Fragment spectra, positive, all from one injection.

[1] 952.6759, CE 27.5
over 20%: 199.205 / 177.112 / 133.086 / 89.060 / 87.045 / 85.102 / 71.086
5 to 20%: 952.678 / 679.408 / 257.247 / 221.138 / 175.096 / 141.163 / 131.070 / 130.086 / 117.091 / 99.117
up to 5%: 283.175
Tentatively CCCCCCCCCCCCOCCOCCOCCOCCOCCOCCOCCOCCOCCOCCOCCOCCOCCOCCOCCOCCOCCO or a related isomer (C46H94O18, [M+NH4]+).
Chance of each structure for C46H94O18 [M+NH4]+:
  CCCCCCCCCCCCOCCOCCOCCOCCOCCOCCOCCOCCOCCOCCOCCOCCOCCOCCOCCOCCOCCO: 0.53
  none of these: 0.47
Fragment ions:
  m/z 952.678 C46H98NO18+ precursor
  m/z 283.175 C12H27O7+
  m/z 257.247 C16H33O2+
  m/z 221.138 C10H21O5+
  m/z 199.205 C13H27O+
  m/z 177.112 C8H17O4+
  m/z 175.096 C8H15O4+
  m/z 141.163 C10H21+
  m/z 133.086 C6H13O3+
  m/z 131.070 C6H11O3+
  m/z 117.091 C6H13O2+
  m/z 99.117 C7H15+
  m/z 89.060 C4H9O2+
  m/z 87.045 C4H7O2+
  m/z 85.102 C6H13+
  m/z 71.086 C5H11+

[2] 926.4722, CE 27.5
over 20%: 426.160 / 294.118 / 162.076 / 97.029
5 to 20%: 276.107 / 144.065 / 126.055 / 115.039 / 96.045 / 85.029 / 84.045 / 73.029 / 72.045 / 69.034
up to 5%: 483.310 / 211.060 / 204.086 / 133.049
By mass alone: 144.065 C6H10NO3+, 126.055 C6H8NO2+, 115.039 C5H7O3+, 97.029 C5H5O2+, 96.045 C5H6NO+, 85.029 C4H5O2+, 84.045 C4H6NO+, 73.029 C3H5O2+, 72.045 C3H6NO+, 69.034 C4H5O+. No formula scored well. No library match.

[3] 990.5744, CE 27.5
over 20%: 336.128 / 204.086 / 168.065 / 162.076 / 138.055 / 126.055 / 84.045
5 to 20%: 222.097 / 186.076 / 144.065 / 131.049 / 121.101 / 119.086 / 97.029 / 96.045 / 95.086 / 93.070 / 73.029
By mass alone: 168.065 C8H10NO3+, 144.065 C6H10NO3+, 138.055 C7H8NO2+, 126.055 C6H8NO2+, 121.101 C9H13+, 119.086 C9H11+, 97.029 C5H5O2+, 96.045 C5H6NO+, 95.086 C7H11+, 93.070 C7H9+, 84.045 C4H6NO+, 73.029 C3H5O2+. No formula scored well. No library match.

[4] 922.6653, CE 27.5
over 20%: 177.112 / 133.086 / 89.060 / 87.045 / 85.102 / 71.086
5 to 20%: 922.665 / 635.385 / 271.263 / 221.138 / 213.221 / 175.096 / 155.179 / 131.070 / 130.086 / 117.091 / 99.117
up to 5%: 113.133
C45H96NO17+; most likely C45H92O17 as [M+NH4]+. No structure assigned. Likely class: Organooxygen compounds.
Chance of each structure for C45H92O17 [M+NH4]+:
  CCCCCCCCCCOCC(C)OCC(C)OCC(C)OCCOCCOCCOCCOCCOCCOCCOCCOCCOCCOCCOCCOCCO (in silico): 0.17
  none of these: 0.83
Fragment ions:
  m/z 922.665 C45H96NO17+ precursor
  m/z 635.385 C28H59O15+
  m/z 271.263 C17H35O2+
  m/z 221.138 C10H21O5+
  m/z 213.221 C14H29O+
  m/z 177.112 C8H17O4+
  m/z 175.096 C8H15O4+
  m/z 155.179 C11H23+
  m/z 133.086 C6H13O3+
  m/z 131.070 C6H11O3+
  m/z 117.091 C6H13O2+
  m/z 113.133 C8H17+
  m/z 99.117 C7H15+
  m/z 89.060 C4H9O2+
  m/z 87.045 C4H7O2+
  m/z 85.102 C6H13+
  m/z 71.086 C5H11+

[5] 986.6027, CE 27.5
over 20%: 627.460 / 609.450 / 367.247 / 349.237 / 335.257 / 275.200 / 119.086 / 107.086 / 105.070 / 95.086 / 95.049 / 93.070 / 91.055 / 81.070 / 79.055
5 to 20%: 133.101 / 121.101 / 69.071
By mass alone: 133.101 C10H13+, 121.101 C9H13+, 119.086 C9H11+, 107.086 C8H11+, 105.070 C8H9+, 95.086 C7H11+, 95.049 C6H7O+, 93.070 C7H9+, 91.055 C7H7+, 81.070 C6H9+, 79.055 C6H7+, 69.071 C5H9+. No formula scored well. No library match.

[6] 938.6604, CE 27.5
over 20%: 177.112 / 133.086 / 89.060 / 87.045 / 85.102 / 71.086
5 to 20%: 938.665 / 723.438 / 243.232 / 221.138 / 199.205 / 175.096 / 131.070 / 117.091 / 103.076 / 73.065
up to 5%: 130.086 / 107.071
Tentatively CCCCCCCCCCCOCCOCCOCCOCCOCCOCCOCCOCCOCCOCCOCCOCCOCCOCCOCCOCCOCCO or a related isomer (C45H92O18, [M+NH4]+).
Chance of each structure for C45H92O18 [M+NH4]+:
  CCCCCCCCCCCOCCOCCOCCOCCOCCOCCOCCOCCOCCOCCOCCOCCOCCOCCOCCOCCOCCO: 0.51
  none of these: 0.49
Fragment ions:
  m/z 938.665 C45H96NO18+ precursor
  m/z 723.438 C32H67O17+
  m/z 243.232 C15H31O2+
  m/z 221.138 C10H21O5+
  m/z 199.205 C13H27O+
  m/z 177.112 C8H17O4+
  m/z 175.096 C8H15O4+
  m/z 133.086 C6H13O3+
  m/z 131.070 C6H11O3+
  m/z 117.091 C6H13O2+
  m/z 107.071 C4H11O3+
  m/z 103.076 C5H11O2+
  m/z 89.060 C4H9O2+
  m/z 87.045 C4H7O2+
  m/z 85.102 C6H13+
  m/z 73.065 C4H9O+
  m/z 71.086 C5H11+

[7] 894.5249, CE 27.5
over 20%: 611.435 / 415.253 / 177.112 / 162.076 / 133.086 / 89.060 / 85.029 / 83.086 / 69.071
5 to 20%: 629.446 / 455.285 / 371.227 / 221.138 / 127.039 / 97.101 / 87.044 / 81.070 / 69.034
By mass alone: 133.086 C6H13O3+, 127.039 C6H7O3+, 97.101 C7H13+, 89.060 C4H9O2+, 87.044 C4H7O2+, 85.029 C4H5O2+, 83.086 C6H11+, 81.070 C6H9+, 69.071 C5H9+, 69.034 C4H5O+. No formula scored well. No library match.

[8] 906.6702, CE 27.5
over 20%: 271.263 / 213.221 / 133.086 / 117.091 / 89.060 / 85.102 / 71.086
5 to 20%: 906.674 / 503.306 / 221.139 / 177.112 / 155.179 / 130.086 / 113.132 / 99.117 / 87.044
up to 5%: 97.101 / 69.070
C45H96NO16+; most likely C45H92O16 as [M+NH4]+. No structure assigned. Likely class: Organooxygen compounds.
Chance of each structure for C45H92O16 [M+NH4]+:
  CCCCCCCCCCCCOCC(C)OCC(C)OCC(C)OCCOCCOCCOCCOCCOCCOCCOCCOCCOCCOCCOCCO (in silico): 0.15
  CCCCCCCCCCCCCCCOCCOCCOCCOCCOCCOCCOCCOCCOCCOCCOCCOCCOCCOCCOCCO: 0.10
  none of these: 0.75
Fragment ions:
  m/z 906.674 C45H96NO16+ precursor
  m/z 503.306 C22H47O12+
  m/z 271.263 C17H35O2+
  m/z 221.139 C10H21O5+
  m/z 213.221 C14H29O+
  m/z 177.112 C8H17O4+
  m/z 155.179 C11H23+
  m/z 133.086 C6H13O3+
  m/z 117.091 C6H13O2+
  m/z 113.132 C8H17+
  m/z 99.117 C7H15+
  m/z 97.101 C7H13+
  m/z 89.060 C4H9O2+
  m/z 87.044 C4H7O2+
  m/z 85.102 C6H13+
  m/z 71.086 C5H11+
  m/z 69.070 C5H9+

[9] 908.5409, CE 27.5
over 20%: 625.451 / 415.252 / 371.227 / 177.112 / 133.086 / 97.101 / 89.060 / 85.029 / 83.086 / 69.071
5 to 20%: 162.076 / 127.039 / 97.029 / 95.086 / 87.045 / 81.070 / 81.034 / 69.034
By mass alone: 133.086 C6H13O3+, 127.039 C6H7O3+, 97.101 C7H13+, 97.029 C5H5O2+, 95.086 C7H11+, 89.060 C4H9O2+, 87.045 C4H7O2+, 85.029 C4H5O2+, 83.086 C6H11+, 81.070 C6H9+, 81.034 C5H5O+, 69.071 C5H9+, 69.034 C4H5O+. No formula scored well. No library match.

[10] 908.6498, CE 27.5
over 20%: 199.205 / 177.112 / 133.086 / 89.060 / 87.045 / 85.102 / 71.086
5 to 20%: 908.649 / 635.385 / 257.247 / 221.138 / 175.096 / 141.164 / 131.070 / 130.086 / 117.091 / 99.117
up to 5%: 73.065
Tentatively CCCCCCCCCCCCOCCOCCOCCOCCOCCOCCOCCOCCOCCOCCOCCOCCOCCOCCOCCOCCO or a related isomer (C44H90O17, [M+NH4]+).
Chance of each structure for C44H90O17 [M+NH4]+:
  CCCCCCCCCCCCOCCOCCOCCOCCOCCOCCOCCOCCOCCOCCOCCOCCOCCOCCOCCOCCO: 0.25
  none of these: 0.75
Fragment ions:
  m/z 908.649 C44H94NO17+ precursor
  m/z 635.385 C28H59O15+
  m/z 257.247 C16H33O2+
  m/z 221.138 C10H21O5+
  m/z 199.205 C13H27O+
  m/z 177.112 C8H17O4+
  m/z 175.096 C8H15O4+
  m/z 141.164 C10H21+
  m/z 133.086 C6H13O3+
  m/z 131.070 C6H11O3+
  m/z 117.091 C6H13O2+
  m/z 99.117 C7H15+
  m/z 89.060 C4H9O2+
  m/z 87.045 C4H7O2+
  m/z 85.102 C6H13+
  m/z 73.065 C4H9O+
  m/z 71.086 C5H11+

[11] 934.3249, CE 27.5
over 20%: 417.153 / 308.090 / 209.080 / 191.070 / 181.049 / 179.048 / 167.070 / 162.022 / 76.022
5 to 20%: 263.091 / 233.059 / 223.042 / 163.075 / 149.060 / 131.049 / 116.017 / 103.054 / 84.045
By mass alone: 103.054 C8H7+, 84.045 C4H6NO+. No formula scored well. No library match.

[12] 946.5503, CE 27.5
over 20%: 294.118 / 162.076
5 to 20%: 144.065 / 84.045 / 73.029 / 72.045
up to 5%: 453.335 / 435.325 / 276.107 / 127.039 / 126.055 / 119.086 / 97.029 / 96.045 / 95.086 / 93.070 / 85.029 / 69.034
By mass alone: 144.065 C6H10NO3+, 84.045 C4H6NO+, 73.029 C3H5O2+, 72.045 C3H6NO+. No formula scored well. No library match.

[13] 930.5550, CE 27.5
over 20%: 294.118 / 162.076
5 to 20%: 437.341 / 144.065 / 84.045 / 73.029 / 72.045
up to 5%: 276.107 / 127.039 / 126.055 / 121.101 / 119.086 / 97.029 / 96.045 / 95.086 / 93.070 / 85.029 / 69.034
By mass alone: 144.065 C6H10NO3+, 84.045 C4H6NO+, 73.029 C3H5O2+, 72.045 C3H6NO+. No formula scored well. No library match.

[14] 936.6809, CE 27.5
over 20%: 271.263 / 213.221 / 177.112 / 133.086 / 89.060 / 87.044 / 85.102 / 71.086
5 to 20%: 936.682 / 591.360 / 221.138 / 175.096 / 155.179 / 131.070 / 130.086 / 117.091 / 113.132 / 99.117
C46H98NO17+; most likely C46H94O17 as [M+NH4]+. No structure assigned. Likely class: Organooxygen compounds.
Chance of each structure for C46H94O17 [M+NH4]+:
  CCCCCCCCCCOCC(C)OCC(C)OCC(C)OCC(C)OCCOCCOCCOCCOCCOCCOCCOCCOCCOCCOCCOCCO (in silico): 0.16
  none of these: 0.84
Fragment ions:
  m/z 936.682 C46H98NO17+ precursor
  m/z 591.360 C26H55O14+
  m/z 271.263 C17H35O2+
  m/z 221.138 C10H21O5+
  m/z 213.221 C14H29O+
  m/z 177.112 C8H17O4+
  m/z 175.096 C8H15O4+
  m/z 155.179 C11H23+
  m/z 133.086 C6H13O3+
  m/z 131.070 C6H11O3+
  m/z 117.091 C6H13O2+
  m/z 113.132 C8H17+
  m/z 99.117 C7H15+
  m/z 89.060 C4H9O2+
  m/z 87.044 C4H7O2+
  m/z 85.102 C6H13+
  m/z 71.086 C5H11+

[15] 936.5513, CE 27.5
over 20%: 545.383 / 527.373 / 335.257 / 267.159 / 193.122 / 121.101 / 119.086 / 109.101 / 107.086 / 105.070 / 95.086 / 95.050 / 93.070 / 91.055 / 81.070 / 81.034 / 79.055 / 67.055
By mass alone: 121.101 C9H13+, 119.086 C9H11+, 109.101 C8H13+, 107.086 C8H11+, 105.070 C8H9+, 95.086 C7H11+, 95.050 C6H7O+, 93.070 C7H9+, 91.055 C7H7+, 81.070 C6H9+, 81.034 C5H5O+, 79.055 C6H7+, 67.055 C5H7+. No formula scored well. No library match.

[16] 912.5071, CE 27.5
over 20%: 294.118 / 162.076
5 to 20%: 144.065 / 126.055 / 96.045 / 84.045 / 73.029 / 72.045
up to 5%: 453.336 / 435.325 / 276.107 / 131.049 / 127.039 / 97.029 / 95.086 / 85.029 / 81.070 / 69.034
By mass alone: 144.065 C6H10NO3+, 126.055 C6H8NO2+, 96.045 C5H6NO+, 84.045 C4H6NO+, 73.029 C3H5O2+, 72.045 C3H6NO+. No formula scored well. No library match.

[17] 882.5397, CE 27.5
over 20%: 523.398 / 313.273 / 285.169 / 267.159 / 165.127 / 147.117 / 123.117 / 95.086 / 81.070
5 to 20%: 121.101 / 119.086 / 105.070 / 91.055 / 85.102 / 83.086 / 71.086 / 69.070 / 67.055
C43H80NO17+; most likely C43H76O17 as [M+NH4]+. No structure assigned.
Fragment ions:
  m/z 523.398 C31H55O6+
  m/z 313.273 C19H37O3+
  m/z 285.169 C15H25O5+
  m/z 267.159 C15H23O4+
  m/z 165.127 C11H17O+
  m/z 147.117 C11H15+
  m/z 123.117 C9H15+
  m/z 121.101 C9H13+
  m/z 119.086 C9H11+
  m/z 105.070 C8H9+
  m/z 95.086 C7H11+
  m/z 91.055 C7H7+
  m/z 85.102 C6H13+
  m/z 83.086 C6H11+
  m/z 81.070 C6H9+
  m/z 71.086 C5H11+
  m/z 69.070 C5H9+
  m/z 67.055 C5H7+

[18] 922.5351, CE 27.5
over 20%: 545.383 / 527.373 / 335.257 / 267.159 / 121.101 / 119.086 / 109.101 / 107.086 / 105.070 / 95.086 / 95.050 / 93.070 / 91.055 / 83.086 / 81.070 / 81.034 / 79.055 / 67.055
By mass alone: 121.101 C9H13+, 119.086 C9H11+, 109.101 C8H13+, 107.086 C8H11+, 105.070 C8H9+, 95.086 C7H11+, 95.050 C6H7O+, 93.070 C7H9+, 91.055 C7H7+, 83.086 C6H11+, 81.070 C6H9+, 81.034 C5H5O+, 79.055 C6H7+, 67.055 C5H7+. No formula scored well. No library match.

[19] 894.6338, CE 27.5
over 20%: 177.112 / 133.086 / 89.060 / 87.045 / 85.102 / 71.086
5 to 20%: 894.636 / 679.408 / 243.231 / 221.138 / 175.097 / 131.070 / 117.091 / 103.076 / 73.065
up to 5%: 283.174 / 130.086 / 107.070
Tentatively CCCCCCCCCCCOCCOCCOCCOCCOCCOCCOCCOCCOCCOCCOCCOCCOCCOCCOCCOCCO or a related isomer (C43H88O17, [M+NH4]+). Likely class: Organooxygen compounds.
Chance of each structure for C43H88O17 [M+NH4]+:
  CCCCCCCCCCCOCCOCCOCCOCCOCCOCCOCCOCCOCCOCCOCCOCCOCCOCCOCCOCCO: 0.68
  none of these: 0.32
Fragment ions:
  m/z 894.636 C43H92NO17+ precursor
  m/z 243.231 C15H31O2+
  m/z 221.138 C10H21O5+
  m/z 177.112 C8H17O4+
  m/z 175.097 C8H15O4+
  m/z 133.086 C6H13O3+
  m/z 131.070 C6H11O3+
  m/z 117.091 C6H13O2+
  m/z 107.070 C4H11O3+
  m/z 103.076 C5H11O2+
  m/z 89.060 C4H9O2+
  m/z 87.045 C4H7O2+
  m/z 85.102 C6H13+
  m/z 73.065 C4H9O+
  m/z 71.086 C5H11+

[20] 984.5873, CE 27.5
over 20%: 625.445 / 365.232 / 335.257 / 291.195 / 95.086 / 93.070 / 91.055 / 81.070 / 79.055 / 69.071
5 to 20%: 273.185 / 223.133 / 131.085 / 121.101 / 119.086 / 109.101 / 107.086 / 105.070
By mass alone: 131.085 C10H11+, 121.101 C9H13+, 119.086 C9H11+, 109.101 C8H13+, 107.086 C8H11+, 105.070 C8H9+, 95.086 C7H11+, 93.070 C7H9+, 91.055 C7H7+, 81.070 C6H9+, 79.055 C6H7+, 69.071 C5H9+. No formula scored well. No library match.

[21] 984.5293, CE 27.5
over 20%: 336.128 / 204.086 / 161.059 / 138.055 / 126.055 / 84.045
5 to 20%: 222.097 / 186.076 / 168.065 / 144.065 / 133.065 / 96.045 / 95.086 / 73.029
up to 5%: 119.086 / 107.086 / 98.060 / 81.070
By mass alone: 144.065 C6H10NO3+, 126.055 C6H8NO2+, 96.045 C5H6NO+, 95.086 C7H11+, 84.045 C4H6NO+, 73.029 C3H5O2+. No formula scored well. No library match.

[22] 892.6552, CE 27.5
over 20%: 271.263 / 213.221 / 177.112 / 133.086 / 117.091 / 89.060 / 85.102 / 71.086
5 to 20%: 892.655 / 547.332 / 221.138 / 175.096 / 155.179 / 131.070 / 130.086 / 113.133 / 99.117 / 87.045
C44H94NO16+; most likely C44H90O16 as [M+NH4]+. No structure assigned. Likely class: Organooxygen compounds.
Chance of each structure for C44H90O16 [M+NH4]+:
  CCCCCCCCCCCCCCOCCOCCOCCOCCOCCOCCOCCOCCOCCOCCOCCOCCOCCOCCOCCO: 0.30
  none of these: 0.70
Fragment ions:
  m/z 892.655 C44H94NO16+ precursor
  m/z 547.332 C24H51O13+
  m/z 271.263 C17H35O2+
  m/z 221.138 C10H21O5+
  m/z 213.221 C14H29O+
  m/z 177.112 C8H17O4+
  m/z 175.096 C8H15O4+
  m/z 155.179 C11H23+
  m/z 133.086 C6H13O3+
  m/z 131.070 C6H11O3+
  m/z 117.091 C6H13O2+
  m/z 113.133 C8H17+
  m/z 99.117 C7H15+
  m/z 89.060 C4H9O2+
  m/z 87.045 C4H7O2+
  m/z 85.102 C6H13+
  m/z 71.086 C5H11+

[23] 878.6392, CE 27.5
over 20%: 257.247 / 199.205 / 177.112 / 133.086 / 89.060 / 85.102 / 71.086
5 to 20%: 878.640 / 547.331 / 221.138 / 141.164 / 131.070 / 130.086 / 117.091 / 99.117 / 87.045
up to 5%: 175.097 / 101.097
Tentatively CCCCCCCCCCCCCOCCOCCOCCOCCOCCOCCOCCOCCOCCOCCOCCOCCOCCOCCOCCO or a related isomer (C43H88O16, [M+NH4]+). Likely class: Organooxygen compounds.
Chance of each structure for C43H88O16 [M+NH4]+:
  CCCCCCCCCCCCCOCCOCCOCCOCCOCCOCCOCCOCCOCCOCCOCCOCCOCCOCCOCCO: 0.14
  none of these: 0.86
Fragment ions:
  m/z 878.640 C43H92NO16+ precursor
  m/z 547.331 C24H51O13+
  m/z 257.247 C16H33O2+
  m/z 221.138 C10H21O5+
  m/z 199.205 C13H27O+
  m/z 177.112 C8H17O4+
  m/z 175.097 C8H15O4+
  m/z 141.164 C10H21+
  m/z 133.086 C6H13O3+
  m/z 131.070 C6H11O3+
  m/z 117.091 C6H13O2+
  m/z 101.097 C6H13O+
  m/z 99.117 C7H15+
  m/z 89.060 C4H9O2+
  m/z 87.045 C4H7O2+
  m/z 85.102 C6H13+
  m/z 71.086 C5H11+

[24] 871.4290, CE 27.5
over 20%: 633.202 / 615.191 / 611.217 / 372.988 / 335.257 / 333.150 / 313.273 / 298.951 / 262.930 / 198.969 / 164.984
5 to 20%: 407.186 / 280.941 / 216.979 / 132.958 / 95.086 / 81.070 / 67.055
By mass alone: 95.086 C7H11+, 81.070 C6H9+, 67.055 C5H7+. No formula scored well. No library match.

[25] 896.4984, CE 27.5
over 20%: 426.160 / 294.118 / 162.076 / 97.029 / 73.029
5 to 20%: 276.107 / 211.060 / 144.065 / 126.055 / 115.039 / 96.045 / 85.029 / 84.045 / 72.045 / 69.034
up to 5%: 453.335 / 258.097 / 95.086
Ion formula probably C46H74NO16+. Likely class: Prenol lipids.
Fragment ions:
  m/z 453.335 C30H45O3+
  m/z 426.160 C16H28NO12+
  m/z 294.118 C11H20NO8+
  m/z 276.107 C11H18NO7+
  m/z 258.097 C11H16NO6+
  m/z 211.060 C10H11O5+
  m/z 162.076 C6H12NO4+
  m/z 144.065 C6H10NO3+
  m/z 126.055 C6H8NO2+
  m/z 115.039 C5H7O3+
  m/z 97.029 C5H5O2+
  m/z 96.045 C5H6NO+
  m/z 95.086 C7H11+
  m/z 85.029 C4H5O2+
  m/z 84.045 C4H6NO+
  m/z 73.029 C3H5O2+
  m/z 72.045 C3H6NO+
  m/z 69.034 C4H5O+

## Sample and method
Organism listed for the study: Pithecellobium dulce
MS platform: Q Exactive
Project: Reference metabolome of Pithecellobium dulce, several tissues, redundant spectra removed
